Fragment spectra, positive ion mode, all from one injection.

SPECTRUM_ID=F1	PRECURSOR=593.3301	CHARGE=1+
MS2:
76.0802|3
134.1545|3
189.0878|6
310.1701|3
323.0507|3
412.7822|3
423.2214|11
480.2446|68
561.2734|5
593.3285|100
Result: Best ion formula, uncertain: C26H46N6NaO8+. This ion alone may not settle the call. Elutes at 2.7 min.

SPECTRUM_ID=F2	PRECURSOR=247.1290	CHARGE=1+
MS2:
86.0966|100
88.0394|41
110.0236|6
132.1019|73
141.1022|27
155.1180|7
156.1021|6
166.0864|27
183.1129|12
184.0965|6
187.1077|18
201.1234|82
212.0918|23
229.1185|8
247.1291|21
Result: C10H19N2O5+; most likely C10H18N2O5 as [M+H]+. No structure assigned. Elutes at 0.8 min.
Fragment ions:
247.1291 C10H19N2O5+ (precursor)
229.1185 C10H17N2O4+ loss of H2O
212.0918 C10H14NO4+ loss of H2O + NH3
201.1234 C9H17N2O3+ loss of CH2O2
187.1077 C8H15N2O3+ loss of C2H4O2
184.0965 C9H14NO3+ loss of CH5NO2
183.1129 C9H15N2O2+ loss of CH2O2 + H2O
166.0864 C9H12NO2+ loss of CH7NO3
156.1021 C8H14NO2+ loss of C2H5NO3
155.1180 C8H15N2O+ loss of C2H4O4
141.1022 C7H13N2O+
132.1019 C6H14NO2+
110.0236 C5H4NO2+
88.0394 C3H6NO2+
86.0966 C5H12N+
Ranked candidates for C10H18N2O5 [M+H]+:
aspartylleucine, CC(C)CC(NC(=O)C(N)CC(=O)O)C(=O)O (30%)
Asp-Ile, CCC(C)C(NC(=O)C(N)CC(=O)O)C(=O)O (23%)
something else (47%)

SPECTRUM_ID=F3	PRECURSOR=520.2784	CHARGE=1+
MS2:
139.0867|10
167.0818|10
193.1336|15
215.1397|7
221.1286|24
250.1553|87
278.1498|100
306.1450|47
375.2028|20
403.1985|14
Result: Best ion formula, uncertain: C25H38N5O7+. Elutes at 3.0 min.
Fragment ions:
403.1985 C20H27N4O5+
375.2028 C19H27N4O4+
306.1450 C15H20N3O4+
278.1498 C14H20N3O3+
250.1553 C13H20N3O2+
221.1286 C12H17N2O2+
215.1397 C10H19N2O3+
193.1336 C11H17N2O+
167.0818 C8H11N2O2+
139.0867 C7H11N2O+

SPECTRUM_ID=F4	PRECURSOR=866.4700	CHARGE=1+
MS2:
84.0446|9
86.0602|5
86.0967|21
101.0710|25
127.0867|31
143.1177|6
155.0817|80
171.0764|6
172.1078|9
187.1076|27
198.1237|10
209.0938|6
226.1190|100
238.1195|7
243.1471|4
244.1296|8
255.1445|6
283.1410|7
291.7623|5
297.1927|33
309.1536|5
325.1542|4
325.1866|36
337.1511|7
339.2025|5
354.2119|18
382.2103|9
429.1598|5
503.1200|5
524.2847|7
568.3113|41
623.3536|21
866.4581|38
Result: Low-mass fragments fit 172.1078 C7H14N3O2+, 171.0764 C7H11N2O3+, 101.0710 C4H9N2O+, 86.0967 C5H12N+, 86.0602 C4H8NO+, 84.0446 C4H6NO+. Elutes at 2.0 min.

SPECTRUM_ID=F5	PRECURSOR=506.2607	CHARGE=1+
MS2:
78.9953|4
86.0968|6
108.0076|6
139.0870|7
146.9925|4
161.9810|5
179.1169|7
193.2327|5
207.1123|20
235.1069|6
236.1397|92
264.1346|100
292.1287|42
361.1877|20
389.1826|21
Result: C24H36N5O7+; most likely C24H35N5O7 as [M+H]+. No structure assigned. Elutes at 2.7 min.
Fragment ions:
389.1826 C19H25N4O5+
361.1877 C18H25N4O4+
292.1287 C14H18N3O4+
264.1346 C13H18N3O3+
236.1397 C12H18N3O2+
207.1123 C11H15N2O2+
146.9925 C4H3O6+
139.0870 C7H11N2O+
86.0968 C5H12N+

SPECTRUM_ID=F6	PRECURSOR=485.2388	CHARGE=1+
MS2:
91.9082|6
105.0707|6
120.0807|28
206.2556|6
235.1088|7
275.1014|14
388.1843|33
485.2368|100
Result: C23H34N4NaO6+; most likely C23H34N4O6 as [M+Na]+. No structure assigned. This scan alone may not settle the call. Elutes at 2.7 min.
Fragment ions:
485.2368 C23H34N4NaO6+ (precursor)
388.1843 C18H27N3NaO5+ loss of C5H7NO
275.1014 C12H16N2NaO4+
120.0807 C8H10N+
105.0707 C8H9+

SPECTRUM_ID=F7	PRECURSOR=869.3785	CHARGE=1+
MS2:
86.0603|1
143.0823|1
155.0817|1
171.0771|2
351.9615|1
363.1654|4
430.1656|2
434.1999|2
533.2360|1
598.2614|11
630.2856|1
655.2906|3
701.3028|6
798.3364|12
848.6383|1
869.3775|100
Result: Low-mass fragments fit 86.0603 C4H8NO+. Elutes at 1.8 min.

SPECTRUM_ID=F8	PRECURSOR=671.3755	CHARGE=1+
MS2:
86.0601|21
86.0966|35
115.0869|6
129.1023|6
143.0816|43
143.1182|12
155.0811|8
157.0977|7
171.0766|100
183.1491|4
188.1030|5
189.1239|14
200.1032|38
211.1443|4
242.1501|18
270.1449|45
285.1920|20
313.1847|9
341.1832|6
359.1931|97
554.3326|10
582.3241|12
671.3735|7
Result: Low-mass fragments fit 171.0766 C7H11N2O3+, 157.0977 C7H13N2O2+, 143.1182 C7H15N2O+, 143.0816 C6H11N2O2+, 115.0869 C5H11N2O+, 86.0966 C5H12N+, 86.0601 C4H8NO+. Elutes at 2.1 min.

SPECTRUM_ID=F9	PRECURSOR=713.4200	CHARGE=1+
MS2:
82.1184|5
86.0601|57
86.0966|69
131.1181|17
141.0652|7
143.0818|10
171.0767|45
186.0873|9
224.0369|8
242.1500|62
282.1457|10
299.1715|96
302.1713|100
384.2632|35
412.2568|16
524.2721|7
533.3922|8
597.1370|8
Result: Low-mass fragments fit 171.0767 C7H11N2O3+, 143.0818 C6H11N2O2+, 141.0652 C6H9N2O2+, 131.1181 C6H15N2O+, 86.0966 C5H12N+, 86.0601 C4H8NO+. Elutes at 2.7 min.

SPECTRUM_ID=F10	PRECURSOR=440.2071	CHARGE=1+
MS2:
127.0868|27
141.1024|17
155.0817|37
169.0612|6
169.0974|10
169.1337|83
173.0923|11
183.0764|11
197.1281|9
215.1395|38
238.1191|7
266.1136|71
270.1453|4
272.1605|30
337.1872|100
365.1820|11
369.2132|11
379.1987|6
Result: Low-mass fragments fit 173.0923 C7H13N2O3+, 169.1337 C9H17N2O+, 169.0974 C8H13N2O2+, 169.0612 C7H9N2O3+, 141.1024 C7H13N2O+. Elutes at 1.5 min.

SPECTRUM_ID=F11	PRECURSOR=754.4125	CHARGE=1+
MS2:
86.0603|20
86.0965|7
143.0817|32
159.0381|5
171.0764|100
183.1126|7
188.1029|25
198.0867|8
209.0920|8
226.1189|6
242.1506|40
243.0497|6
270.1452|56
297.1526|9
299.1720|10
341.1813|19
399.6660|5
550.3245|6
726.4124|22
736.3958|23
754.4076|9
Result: C33H56N9O11+; most likely C33H55N9O11 as [M+H]+. No structure assigned. Elutes at 2.8 min.
Fragment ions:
754.4076 C33H56N9O11+ (precursor)
736.3958 C33H54N9O10+ loss of H2O
726.4124 C32H56N9O10+ loss of CO
297.1526 C8H21N6O6+
243.0497 C10H11O7+
242.1506 C11H20N3O3+
226.1189 C10H16N3O3+
209.0920 C10H13N2O3+
198.0867 C8H12N3O3+
188.1029 C7H14N3O3+
183.1126 C9H15N2O2+
171.0764 C7H11N2O3+
143.0817 C6H11N2O2+
86.0965 C5H12N+
86.0603 C4H8NO+

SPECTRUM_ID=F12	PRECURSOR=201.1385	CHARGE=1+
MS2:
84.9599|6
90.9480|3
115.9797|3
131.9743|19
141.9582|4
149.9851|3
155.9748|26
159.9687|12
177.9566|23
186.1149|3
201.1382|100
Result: Likely inorganic or metal-containing ion. Elutes at 8.5 min.

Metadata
Species: Bacillus
MS platform: Q Exactive
Preparation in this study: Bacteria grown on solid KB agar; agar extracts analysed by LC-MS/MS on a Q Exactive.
Time: 24 h
Strain: FZB42
Data set: Pseud Bac interaction
Repository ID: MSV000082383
